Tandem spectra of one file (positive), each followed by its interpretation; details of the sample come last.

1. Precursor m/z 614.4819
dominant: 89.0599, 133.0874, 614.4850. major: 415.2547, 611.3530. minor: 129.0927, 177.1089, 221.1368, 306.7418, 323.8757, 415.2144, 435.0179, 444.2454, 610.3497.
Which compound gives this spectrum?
Ion formula probably C31H68NO10+. This scan alone may not settle the call. tR 562 s.

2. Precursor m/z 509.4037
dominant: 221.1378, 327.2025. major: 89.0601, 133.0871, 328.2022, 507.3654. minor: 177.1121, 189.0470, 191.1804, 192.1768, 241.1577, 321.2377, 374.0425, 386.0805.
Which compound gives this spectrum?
Ion formula probably C27H57O8+. tR 565 s.

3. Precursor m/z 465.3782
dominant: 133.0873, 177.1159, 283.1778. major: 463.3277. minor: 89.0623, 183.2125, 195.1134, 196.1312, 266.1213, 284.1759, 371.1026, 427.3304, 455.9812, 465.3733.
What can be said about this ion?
Ion formula probably C25H53O7+. Some main peaks are unassigned, so the spectrum may be mixed. tR 566 s.

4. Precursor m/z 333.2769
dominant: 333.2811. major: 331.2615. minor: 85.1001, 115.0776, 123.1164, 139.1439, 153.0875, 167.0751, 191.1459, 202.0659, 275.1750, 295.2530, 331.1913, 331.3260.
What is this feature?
Low-mass fragments fit 123.1164 C9H15+. tR 568 s.

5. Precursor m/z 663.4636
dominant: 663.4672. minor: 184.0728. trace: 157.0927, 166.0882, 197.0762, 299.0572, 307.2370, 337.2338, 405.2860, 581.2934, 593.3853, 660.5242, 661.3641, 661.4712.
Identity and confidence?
No annotation. tR 569 s.

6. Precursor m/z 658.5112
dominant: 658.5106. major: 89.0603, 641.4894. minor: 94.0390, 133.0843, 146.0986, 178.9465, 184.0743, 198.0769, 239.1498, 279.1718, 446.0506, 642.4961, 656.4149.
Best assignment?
Low-mass fragments fit 89.0603 C4H9O2+. Often a marker: 89.0603 (polyethylene glycol unit); isomers are possible. tR 571 s.

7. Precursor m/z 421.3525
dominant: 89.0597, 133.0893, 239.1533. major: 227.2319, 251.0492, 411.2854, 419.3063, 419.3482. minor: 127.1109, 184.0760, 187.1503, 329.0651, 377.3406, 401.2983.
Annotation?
Ion formula probably C23H49O6+. This scan alone may not settle the call. Some main peaks are unassigned, so the spectrum may be mixed. tR 578 s.

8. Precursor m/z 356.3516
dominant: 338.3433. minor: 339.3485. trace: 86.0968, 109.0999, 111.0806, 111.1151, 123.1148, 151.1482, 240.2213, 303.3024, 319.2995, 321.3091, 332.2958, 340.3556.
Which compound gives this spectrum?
Likely formula C22H45NO2 ([M+H]+, ion C22H46NO2+). Confidence 0.89. tR 581 s.
Peak assignments: 338.3433 C22H44NO+ (H2O lost); 151.1482 C11H19+; 111.0806 C7H11O+; 86.0968 C5H12N+

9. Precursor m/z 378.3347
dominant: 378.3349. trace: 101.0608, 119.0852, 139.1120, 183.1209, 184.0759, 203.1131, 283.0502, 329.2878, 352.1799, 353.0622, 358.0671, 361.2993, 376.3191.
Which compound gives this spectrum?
Low-mass fragments fit 139.1120 C9H15O+, 119.0852 C9H11+. tR 590 s.

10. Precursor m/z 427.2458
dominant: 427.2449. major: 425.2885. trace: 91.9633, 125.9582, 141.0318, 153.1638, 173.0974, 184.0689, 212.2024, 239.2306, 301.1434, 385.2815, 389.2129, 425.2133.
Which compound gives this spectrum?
Low-mass fragments fit 153.1638 C11H21+. tR 597 s.

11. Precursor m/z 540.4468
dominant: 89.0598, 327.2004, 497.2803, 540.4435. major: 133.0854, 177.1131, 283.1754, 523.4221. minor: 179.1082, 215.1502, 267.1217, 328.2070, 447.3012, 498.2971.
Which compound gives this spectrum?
Likely formula C28H58O8 ([M+NH4]+, ion C28H62NO8+). tR 597 s.

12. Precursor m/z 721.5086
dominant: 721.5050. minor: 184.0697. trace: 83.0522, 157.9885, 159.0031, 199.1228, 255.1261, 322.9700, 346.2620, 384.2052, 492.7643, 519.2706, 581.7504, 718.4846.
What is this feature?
No annotation. tR 598 s.

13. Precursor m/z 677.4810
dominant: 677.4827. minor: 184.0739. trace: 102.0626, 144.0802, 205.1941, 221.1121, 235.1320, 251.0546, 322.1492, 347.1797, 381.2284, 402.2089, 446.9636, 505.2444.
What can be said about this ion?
Low-mass fragments fit 144.0802 C10H10N+. tR 599 s.

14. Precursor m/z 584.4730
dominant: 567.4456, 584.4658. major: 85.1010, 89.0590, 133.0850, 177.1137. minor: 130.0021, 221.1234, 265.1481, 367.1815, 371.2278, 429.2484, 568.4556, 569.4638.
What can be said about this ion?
Losses from the precursor: NH3 to 567.4456. Low-mass fragments fit 89.0590 C4H9O2+, 85.1010 C6H13+. Often a marker: 89.0590 (polyethylene glycol unit); isomers are possible. tR 604 s.

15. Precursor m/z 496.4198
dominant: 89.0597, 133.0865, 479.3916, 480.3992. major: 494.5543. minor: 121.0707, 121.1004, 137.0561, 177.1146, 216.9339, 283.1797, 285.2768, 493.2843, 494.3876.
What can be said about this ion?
Ion formula probably C26H58NO7+. tR 606 s.

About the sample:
Mass spectrometer: maXis 4G
Sample metadata: run type: blank
Project: Nobel twin study blood plasma
